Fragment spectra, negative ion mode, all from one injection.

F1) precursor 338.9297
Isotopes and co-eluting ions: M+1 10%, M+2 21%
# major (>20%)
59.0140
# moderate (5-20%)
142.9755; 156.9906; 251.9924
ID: Likely salt cluster ion: C5H10O10PK2-. Eluted at 483 s. CE 77.

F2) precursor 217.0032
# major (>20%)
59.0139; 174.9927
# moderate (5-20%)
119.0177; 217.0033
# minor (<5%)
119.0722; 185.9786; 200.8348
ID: Neutral losses: C2H2O to 174.9927. Ranked ion formulas (unconfirmed): C4H11O6P2-, score 0.11. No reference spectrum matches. Eluted at 484 s. CE 77.

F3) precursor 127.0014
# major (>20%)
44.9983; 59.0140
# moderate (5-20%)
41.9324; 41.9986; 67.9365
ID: Likely salt cluster ion: C3H4O4Na-. Eluted at 487 s. CE 77.

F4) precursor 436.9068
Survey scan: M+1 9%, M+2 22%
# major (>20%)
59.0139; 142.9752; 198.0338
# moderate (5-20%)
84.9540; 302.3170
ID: Likely salt cluster ion: C5H7O14PNa5-. A better scan would help confirm this. Eluted at 491 s. CE 77.

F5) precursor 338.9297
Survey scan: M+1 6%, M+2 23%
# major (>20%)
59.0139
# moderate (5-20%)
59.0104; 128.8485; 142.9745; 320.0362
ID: Likely salt cluster ion: C5H10O10PK2-. A better scan would help confirm this. Eluted at 491 s. CE 77.

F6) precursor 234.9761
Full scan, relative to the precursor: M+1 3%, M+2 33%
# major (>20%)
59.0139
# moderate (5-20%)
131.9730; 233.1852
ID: Likely inorganic or metal-containing ion. A better scan would help confirm this. Eluted at 491 s. CE 77.

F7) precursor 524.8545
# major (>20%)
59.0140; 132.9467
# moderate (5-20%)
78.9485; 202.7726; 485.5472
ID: Likely inorganic or metal-containing ion. Eluted at 488 s. CE 77.

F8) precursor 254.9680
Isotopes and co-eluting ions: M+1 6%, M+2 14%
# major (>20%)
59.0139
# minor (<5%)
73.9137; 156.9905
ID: Likely salt cluster ion: C6H9O6K2-. A better scan would help confirm this. Eluted at 489 s. CE 77.

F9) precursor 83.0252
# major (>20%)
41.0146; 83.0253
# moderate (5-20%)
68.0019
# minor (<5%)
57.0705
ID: Likely formula C3H4N2O ([M-H]-, ion C3H3N2O-). Eluted at 485 s. CE 77.
Structure candidates for C3H4N2O [M-H]-, most likely first: 1,3-Dihydroimidazol-2-one, O=c1[nH]cc[nH]1, p=0.28; Cyanoacetamide, N#CCC(N)=O, p=0.04; not listed, p=0.68
Assigned peaks: 83.0253 C3H3N2O- (precursor); 68.0019 C2N2O-•

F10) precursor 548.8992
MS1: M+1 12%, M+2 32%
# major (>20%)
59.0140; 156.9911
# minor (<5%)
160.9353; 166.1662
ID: Likely salt cluster ion: C6H8O14F6P2Na3-. A better scan would help confirm this. Eluted at 483 s. CE 77.

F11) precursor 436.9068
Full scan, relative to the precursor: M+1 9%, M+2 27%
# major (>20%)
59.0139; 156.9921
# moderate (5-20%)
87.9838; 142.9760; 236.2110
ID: Likely salt cluster ion: C5H7O14PNa5-. Eluted at 484 s. CE 77.

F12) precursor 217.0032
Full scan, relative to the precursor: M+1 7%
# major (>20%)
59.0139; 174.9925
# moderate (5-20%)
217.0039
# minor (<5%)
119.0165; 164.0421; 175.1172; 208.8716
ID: Neutral losses: C2H2O to 174.9925. No confident formula. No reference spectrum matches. Eluted at 488 s. CE 77.

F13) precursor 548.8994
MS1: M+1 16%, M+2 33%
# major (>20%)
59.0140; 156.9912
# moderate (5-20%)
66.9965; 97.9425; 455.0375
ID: Likely salt cluster ion: C6H12O18P2Na5-. A better scan would help confirm this. Eluted at 490 s. CE 77.

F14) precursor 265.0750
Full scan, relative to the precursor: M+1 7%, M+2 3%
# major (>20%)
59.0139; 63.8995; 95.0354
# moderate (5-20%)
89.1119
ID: Tentative composition C10H17O6S-. A better scan would help confirm this. Eluted at 489 s. CE 77.
Assigned peaks: 95.0354 C2H7O4- (C8H10O2S lost); 59.0139 C2H3O2-

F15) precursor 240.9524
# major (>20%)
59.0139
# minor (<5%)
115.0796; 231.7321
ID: Likely salt cluster ion: C5H7O6K2-. A better scan would help confirm this. The spectrum may be mixed. Eluted at 488 s. CE 77.

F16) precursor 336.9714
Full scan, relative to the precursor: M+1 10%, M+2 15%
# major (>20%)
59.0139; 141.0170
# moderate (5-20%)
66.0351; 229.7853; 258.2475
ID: Likely salt cluster ion: C8H12O8NaK2-. A better scan would help confirm this. Eluted at 488 s. CE 77.

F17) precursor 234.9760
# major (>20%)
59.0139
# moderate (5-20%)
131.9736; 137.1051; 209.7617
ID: Likely inorganic or metal-containing ion. A better scan would help confirm this. Eluted at 487 s. CE 77.

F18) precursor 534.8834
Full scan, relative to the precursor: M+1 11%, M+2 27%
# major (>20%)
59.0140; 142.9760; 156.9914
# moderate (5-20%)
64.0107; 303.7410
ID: Likely salt cluster ion: C5H6O14F6P2Na3-. Eluted at 488 s. CE 77.

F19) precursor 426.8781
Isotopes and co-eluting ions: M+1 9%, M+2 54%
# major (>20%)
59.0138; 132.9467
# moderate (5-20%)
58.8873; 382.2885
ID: Tentative composition C16H6BrCl2O5-. A better scan would help confirm this. Eluted at 487 s. CE 77.

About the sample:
Instrument: Thermo Orbitrap Exploris 240
This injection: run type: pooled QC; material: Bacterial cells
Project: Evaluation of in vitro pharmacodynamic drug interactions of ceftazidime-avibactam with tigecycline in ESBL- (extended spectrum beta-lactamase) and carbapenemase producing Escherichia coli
